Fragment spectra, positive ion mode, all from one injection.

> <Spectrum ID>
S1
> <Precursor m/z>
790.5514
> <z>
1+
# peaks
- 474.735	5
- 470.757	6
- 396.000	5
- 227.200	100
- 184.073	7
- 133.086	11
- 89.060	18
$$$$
Fragment formulas: 227.200 C14H27O2+, 133.086 C6H13O3+, 89.060 C4H9O2+. Tentatively CCCCCCCCCCCC(=O)OCCOCCOCCOCCOCCOCCOCCOCCOCCOCCOCCOCCOCCO or a related isomer (C38H76O15, [M+NH4]+). Eluted at 630 s.
Ranked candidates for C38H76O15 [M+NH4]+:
- CCCCCCCCCCCC(=O)OCCOCCOCCOCCOCCOCCOCCOCCOCCOCCOCCOCCOCCO: 61%
- other: 39%

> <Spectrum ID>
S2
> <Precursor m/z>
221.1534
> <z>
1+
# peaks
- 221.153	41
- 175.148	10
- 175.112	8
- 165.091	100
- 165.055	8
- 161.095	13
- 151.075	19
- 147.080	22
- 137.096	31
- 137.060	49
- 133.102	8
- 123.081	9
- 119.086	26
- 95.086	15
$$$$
Mass differences fit CH2O2 to 175.148, C4H8 to 165.091. Peaks explained: 165.091 C10H13O2+, 151.075 C9H11O2+, 147.080 C10H11O+, 137.096 C9H13O+, 137.060 C8H9O2+, 119.086 C9H11+. Tentatively 2,6-Di-tert-butyl-1,4-benzoquinone, CC(C)(C)C1=CC(=O)C=C(C(C)(C)C)C1=O (C14H20O2, [M+H]+). Eluted at 609 s.
Ranked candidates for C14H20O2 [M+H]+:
- 2,6-Di-tert-butyl-1,4-benzoquinone, CC(C)(C)C1=CC(=O)C=C(C(C)(C)C)C1=O: 61%
- CC(C)(C)C1=CC(=O)C(C(C)(C)C)=CC1=O: 7%
- 2,2,5,7,8-Pentamethyl-6-chromanol, Cc1c(C)c2c(c(C)c1O)CCC(C)(C)O2: 6%
- 2,6-di(butan-2-yl)cyclohexa-2,5-diene-1,4-dione, CCC(C)C1=CC(=O)C=C(C(C)CC)C1=O: 4%
- other: 22%

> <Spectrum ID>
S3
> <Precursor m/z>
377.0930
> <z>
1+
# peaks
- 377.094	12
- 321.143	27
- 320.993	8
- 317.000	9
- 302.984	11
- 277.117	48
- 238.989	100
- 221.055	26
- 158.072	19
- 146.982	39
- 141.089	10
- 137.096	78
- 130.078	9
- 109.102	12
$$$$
Low-mass fragments fit 137.096 C9H13O+, 109.102 C8H13+. No formula scored well. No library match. Eluted at 618 s.

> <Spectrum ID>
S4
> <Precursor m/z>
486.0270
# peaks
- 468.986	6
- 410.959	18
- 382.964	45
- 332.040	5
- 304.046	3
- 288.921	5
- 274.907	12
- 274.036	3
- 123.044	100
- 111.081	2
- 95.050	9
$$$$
Low-mass fragments fit 123.044 C7H7O2+, 95.050 C6H7O+. No formula scored well. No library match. Eluted at 635 s.

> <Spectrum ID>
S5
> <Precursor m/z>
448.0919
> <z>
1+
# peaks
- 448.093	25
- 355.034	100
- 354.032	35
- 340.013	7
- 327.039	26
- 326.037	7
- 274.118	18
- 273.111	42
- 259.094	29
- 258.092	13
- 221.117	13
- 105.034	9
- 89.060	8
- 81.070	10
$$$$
Low-mass fragments fit 89.060 C4H9O2+, 81.070 C6H9+. No formula scored well. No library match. Eluted at 640 s.

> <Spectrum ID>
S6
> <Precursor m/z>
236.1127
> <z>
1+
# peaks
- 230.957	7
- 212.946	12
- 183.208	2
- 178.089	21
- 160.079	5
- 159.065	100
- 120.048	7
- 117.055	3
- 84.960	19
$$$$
[M+NH4]+ of C9H14O6, probably triacetin, CC(=O)OCC(COC(C)=O)OC(C)=O. Eluted at 294 s.
Ranked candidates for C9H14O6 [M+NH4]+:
- triacetin, CC(=O)OCC(COC(C)=O)OC(C)=O: 75%
- other: 25%

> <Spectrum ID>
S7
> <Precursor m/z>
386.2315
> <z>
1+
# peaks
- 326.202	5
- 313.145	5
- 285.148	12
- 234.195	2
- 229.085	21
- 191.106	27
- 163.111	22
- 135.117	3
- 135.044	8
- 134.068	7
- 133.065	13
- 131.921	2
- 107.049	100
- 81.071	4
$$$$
Main product ions: 191.106 C12H15O2+, 107.049 C7H7O+. Ion C23H32NO4+, likely [M+NH4]+ of C23H28O4; structure open. Eluted at 645 s.
Ranked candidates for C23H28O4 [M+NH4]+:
- CC(C)(C)c1cc(C=O)cc(Cc2cc(C=O)cc(C(C)(C)C)c2O)c1O: 12%
- CC(C)(C)c1cc(Cc2ccc(OC=O)c(C(C)(C)C)c2)ccc1OC=O (in silico): 3%
- other: 85%

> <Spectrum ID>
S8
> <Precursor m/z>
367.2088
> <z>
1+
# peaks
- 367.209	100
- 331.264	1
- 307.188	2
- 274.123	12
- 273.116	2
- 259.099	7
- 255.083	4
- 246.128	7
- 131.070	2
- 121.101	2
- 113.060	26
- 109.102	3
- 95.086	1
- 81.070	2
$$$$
Peaks explained: 113.060 C6H9O2+, 109.102 C8H13+. Ion C18H32NaO6+, likely [M+Na]+ of C18H32O6; structure open. Eluted at 629 s.

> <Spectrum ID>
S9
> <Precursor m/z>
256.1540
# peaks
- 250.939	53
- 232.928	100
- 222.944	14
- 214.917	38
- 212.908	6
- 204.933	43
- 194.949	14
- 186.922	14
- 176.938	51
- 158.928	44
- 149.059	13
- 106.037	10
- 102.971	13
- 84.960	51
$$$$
Reads as inorganic or metal-containing ion. Eluted at 339 s.

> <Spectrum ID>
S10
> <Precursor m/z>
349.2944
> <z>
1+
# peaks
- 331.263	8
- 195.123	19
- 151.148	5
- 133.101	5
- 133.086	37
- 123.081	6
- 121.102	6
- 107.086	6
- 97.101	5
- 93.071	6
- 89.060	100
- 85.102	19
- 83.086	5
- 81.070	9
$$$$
Main product ions: 195.123 C8H19O5+, 93.071 C7H9+, 85.102 C6H13+, 81.070 C6H9+. Tentatively 2-[2-[2-(2-undecoxyethoxy)ethoxy]ethoxy]ethanol, CCCCCCCCCCCOCCOCCOCCOCCO or a related isomer (C19H40O5, [M+H]+). Eluted at 638 s.
Ranked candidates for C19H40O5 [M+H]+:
- 2-[2-[2-(2-undecoxyethoxy)ethoxy]ethoxy]ethanol, CCCCCCCCCCCOCCOCCOCCOCCO: 53%
- 2-[2-[2-[2-(3-methyldecoxy)ethoxy]ethoxy]ethoxy]ethanol, CCCCCCCC(C)CCOCCOCCOCCOCCO: 5%
- other: 42%

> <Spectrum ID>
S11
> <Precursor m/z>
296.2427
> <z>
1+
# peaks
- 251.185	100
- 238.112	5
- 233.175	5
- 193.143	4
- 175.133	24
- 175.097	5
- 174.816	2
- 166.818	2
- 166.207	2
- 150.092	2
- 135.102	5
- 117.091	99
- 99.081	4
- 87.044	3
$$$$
Mass differences fit C2H7N to 251.185. Peaks explained: 251.185 C12H27O5+, 117.091 C6H13O2+. Tentatively CCOCC(C)OCC(C)OCC(C)OCC(C)O (C14H30O5, [M+NH4]+). Eluted at 272 s.
Ranked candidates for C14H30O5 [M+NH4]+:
- CCOCC(C)OCC(C)OCC(C)OCC(C)O: 62%
- 2-[2-[2-(2-ethoxypropoxy)propoxy]propoxy]propan-1-ol, CCOC(C)COC(C)COC(C)COC(C)CO: 6%
- other: 32%

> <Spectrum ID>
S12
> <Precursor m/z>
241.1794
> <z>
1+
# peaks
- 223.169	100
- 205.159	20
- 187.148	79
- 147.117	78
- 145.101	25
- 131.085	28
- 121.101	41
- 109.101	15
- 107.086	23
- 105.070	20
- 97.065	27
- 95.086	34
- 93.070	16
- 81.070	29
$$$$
Mass differences fit H2O to 223.169, 2 H2O to 205.159, 3 H2O to 187.148. Peaks explained: 223.169 C14H23O2+, 187.148 C14H19+. Tentatively the lipid FA 14:2;O (C14H24O3, [M+H]+). Eluted at 542 s.

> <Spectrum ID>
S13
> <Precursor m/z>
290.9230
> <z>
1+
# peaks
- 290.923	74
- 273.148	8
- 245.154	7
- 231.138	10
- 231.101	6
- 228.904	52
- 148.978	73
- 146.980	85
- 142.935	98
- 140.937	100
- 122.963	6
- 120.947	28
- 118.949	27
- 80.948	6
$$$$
Reads as inorganic or metal-containing ion. Eluted at 196 s.

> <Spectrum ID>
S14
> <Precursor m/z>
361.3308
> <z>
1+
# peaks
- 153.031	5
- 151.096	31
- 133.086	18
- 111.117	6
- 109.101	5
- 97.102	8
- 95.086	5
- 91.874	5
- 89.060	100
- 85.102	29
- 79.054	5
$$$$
Main product ions: 151.096 C6H15O4+, 85.102 C6H13+. Likely 2-[2-(2-pentadecoxyethoxy)ethoxy]ethanol, CCCCCCCCCCCCCCCOCCOCCOCCO or a close isomer (C21H44O4, [M+H]+). Eluted at 692 s.
Ranked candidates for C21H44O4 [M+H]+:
- 2-[2-(2-pentadecoxyethoxy)ethoxy]ethanol, CCCCCCCCCCCCCCCOCCOCCOCCO: 73%
- other: 27%

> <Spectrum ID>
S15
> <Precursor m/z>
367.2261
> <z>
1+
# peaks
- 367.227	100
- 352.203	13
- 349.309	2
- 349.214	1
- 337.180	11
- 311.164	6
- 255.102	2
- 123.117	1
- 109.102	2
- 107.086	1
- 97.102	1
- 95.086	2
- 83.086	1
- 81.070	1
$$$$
Mass differences fit C4H8 to 311.164. Assigned ions: 337.180 C22H25O3+, 311.164 C20H23O3+, 255.102 C16H15O3+. Ion C24H31O3+, likely [M+H]+ of C24H30O3; structure open. Eluted at 665 s.

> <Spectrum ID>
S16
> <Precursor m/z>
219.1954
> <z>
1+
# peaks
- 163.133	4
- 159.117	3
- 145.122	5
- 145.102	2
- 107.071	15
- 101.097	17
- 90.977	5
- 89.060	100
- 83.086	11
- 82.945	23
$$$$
Tentatively 1-[2-(2-butoxyethoxy)ethoxy]butane, CCCCOCCOCCOCCCC or a related isomer (C12H26O3, [M+H]+). Eluted at 592 s.

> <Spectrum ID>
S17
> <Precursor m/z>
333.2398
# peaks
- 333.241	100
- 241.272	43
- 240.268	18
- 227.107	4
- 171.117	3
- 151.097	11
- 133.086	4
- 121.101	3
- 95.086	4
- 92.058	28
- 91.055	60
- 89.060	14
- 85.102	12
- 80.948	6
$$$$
Assigned ions: 121.101 C9H13+, 95.086 C7H11+, 91.055 C7H7+, 85.102 C6H13+. Best ion formula, uncertain: C19H34NaO3+. Eluted at 642 s.

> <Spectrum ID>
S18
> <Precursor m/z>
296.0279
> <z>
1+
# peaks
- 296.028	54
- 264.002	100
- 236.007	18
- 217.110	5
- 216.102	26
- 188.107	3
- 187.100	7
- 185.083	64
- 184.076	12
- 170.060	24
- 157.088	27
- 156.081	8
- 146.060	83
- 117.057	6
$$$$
Mass differences fit CH4O to 264.002, C2H4O2 to 236.007. Fragments: 216.102 C13H14NO2+, 170.060 C11H8NO+, 146.060 C9H8NO+. Ion C13H15BrNO2+, likely [M+H]+ of C13H14BrNO2; structure open. Eluted at 538 s.

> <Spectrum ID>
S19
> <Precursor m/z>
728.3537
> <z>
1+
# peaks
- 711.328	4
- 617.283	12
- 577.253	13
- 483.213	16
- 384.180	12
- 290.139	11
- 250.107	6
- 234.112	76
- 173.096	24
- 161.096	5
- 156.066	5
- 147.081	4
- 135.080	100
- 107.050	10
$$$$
Assigned ions: 234.112 C13H16NO3+, 135.080 C9H11O+. Ion C41H50N3O9+, likely [M+NH4]+ of C41H46N2O9; structure open. Eluted at 586 s.

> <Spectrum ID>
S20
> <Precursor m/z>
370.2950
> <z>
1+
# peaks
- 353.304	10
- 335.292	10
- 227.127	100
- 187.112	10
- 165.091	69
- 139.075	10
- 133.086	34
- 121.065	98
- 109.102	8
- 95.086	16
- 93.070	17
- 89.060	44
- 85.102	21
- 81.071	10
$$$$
Ion C21H40NO4+, likely [M+NH4]+ of C21H36O4; structure open. Class: Phenol ethers. Eluted at 644 s.
Ranked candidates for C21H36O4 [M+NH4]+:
- CCCCCCC(C)(C)c1ccc(OCCOCCOCCO)cc1: 29%
- other: 71%

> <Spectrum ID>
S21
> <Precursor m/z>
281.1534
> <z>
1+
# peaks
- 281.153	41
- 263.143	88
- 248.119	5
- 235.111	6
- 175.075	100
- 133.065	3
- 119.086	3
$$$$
Mass differences fit H2O to 263.143. Peaks explained: 263.143 C19H19O+, 235.111 C17H15O+, 175.075 C11H11O2+. Ion C19H21O2+, likely [M+H]+ of C19H20O2; structure open. Eluted at 615 s.

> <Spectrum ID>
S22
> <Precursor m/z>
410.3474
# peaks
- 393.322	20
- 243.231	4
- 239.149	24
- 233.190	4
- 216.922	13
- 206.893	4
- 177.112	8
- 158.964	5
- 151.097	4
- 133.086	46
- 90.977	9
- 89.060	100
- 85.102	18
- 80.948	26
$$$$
Mass differences fit NH3 to 393.322. Assigned ions: 393.322 C21H45O6+, 151.097 C6H15O4+, 85.102 C6H13+. Tentatively 2-[2-[2-[2-(2-undecoxyethoxy)ethoxy]ethoxy]ethoxy]ethanol, CCCCCCCCCCCOCCOCCOCCOCCOCCO or a related isomer (C21H44O6, [M+NH4]+). Eluted at 637 s.
Ranked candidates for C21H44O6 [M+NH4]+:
- 2-[2-[2-[2-(2-undecoxyethoxy)ethoxy]ethoxy]ethoxy]ethanol, CCCCCCCCCCCOCCOCCOCCOCCOCCO: 63%
- CC(C)CCCCCCCCOCCOCCOCCOCCOCCO: 5%
- other: 32%

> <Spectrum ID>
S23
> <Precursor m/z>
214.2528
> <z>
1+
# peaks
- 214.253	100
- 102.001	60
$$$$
The ion is C14H32N+. Eluted at 561 s.

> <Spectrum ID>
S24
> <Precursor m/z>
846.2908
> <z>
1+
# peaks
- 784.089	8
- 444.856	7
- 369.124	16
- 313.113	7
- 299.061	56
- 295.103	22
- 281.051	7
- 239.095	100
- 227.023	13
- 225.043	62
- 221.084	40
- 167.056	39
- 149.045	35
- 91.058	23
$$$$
Reads as siloxane background ion. Eluted at 752 s.

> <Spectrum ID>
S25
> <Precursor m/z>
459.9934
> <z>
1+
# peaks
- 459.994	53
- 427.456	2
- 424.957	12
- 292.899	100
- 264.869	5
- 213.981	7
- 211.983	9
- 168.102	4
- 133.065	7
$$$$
Reads as inorganic or metal-containing ion. Eluted at 447 s.

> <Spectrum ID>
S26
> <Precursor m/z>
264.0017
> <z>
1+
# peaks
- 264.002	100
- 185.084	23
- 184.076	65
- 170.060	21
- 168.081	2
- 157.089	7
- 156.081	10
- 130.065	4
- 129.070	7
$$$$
No formula scored well. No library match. Eluted at 570 s.

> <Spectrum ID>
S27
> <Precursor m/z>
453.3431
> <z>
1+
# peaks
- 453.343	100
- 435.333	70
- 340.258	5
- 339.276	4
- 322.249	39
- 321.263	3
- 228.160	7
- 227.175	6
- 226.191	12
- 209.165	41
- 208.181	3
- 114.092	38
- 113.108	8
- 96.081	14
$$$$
Peaks explained: 209.165 C12H21N2O+, 114.092 C6H12NO+, 113.108 C6H13N2+, 96.081 C6H10N+. The ion is C24H45N4O4+. Eluted at 264 s.

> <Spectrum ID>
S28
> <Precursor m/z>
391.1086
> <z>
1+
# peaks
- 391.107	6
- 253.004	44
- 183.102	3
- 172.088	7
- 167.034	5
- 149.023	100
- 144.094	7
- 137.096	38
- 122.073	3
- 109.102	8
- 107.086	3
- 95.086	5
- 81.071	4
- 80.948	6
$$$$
Low-mass fragments fit 149.023 C8H5O3+, 137.096 C9H13O+, 109.102 C8H13+. Possible markers: 149.023 (phthalate). No formula scored well. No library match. Eluted at 632 s.

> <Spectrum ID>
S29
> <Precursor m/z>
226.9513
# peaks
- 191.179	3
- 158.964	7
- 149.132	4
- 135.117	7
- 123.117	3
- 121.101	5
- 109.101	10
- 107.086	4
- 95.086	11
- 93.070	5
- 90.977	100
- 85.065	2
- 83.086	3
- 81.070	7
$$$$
Reads as salt cluster ion (C3H3O6Na4+). Eluted at 600 s.

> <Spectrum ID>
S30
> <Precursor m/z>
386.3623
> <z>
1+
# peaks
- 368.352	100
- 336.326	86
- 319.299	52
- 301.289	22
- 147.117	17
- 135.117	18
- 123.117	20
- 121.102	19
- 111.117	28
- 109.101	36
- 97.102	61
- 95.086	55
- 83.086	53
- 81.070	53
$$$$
Fragments: 336.326 C22H42NO+, 97.102 C7H13+, 95.086 C7H11+. Ion C23H48NO3+, likely [M+H]+ of C23H47NO3; structure open. Eluted at 657 s.

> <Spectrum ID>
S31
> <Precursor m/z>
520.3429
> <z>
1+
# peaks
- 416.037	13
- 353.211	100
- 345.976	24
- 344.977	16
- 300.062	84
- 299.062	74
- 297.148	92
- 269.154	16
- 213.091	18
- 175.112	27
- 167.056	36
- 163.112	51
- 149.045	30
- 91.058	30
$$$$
Fragments: 353.211 C23H29O3+, 297.148 C19H21O3+, 175.112 C12H15O+, 163.112 C11H15O+. Ion C33H46NO4+, likely [M+NH4]+ of C33H42O4; structure open. Some main peaks are unassigned, so the spectrum may be mixed. Eluted at 668 s.

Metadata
Mass spectrometer: Q Exactive
Study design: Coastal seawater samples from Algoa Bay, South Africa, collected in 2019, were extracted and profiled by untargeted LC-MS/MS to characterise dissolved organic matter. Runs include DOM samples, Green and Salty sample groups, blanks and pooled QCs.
Run type: blank
Dataset: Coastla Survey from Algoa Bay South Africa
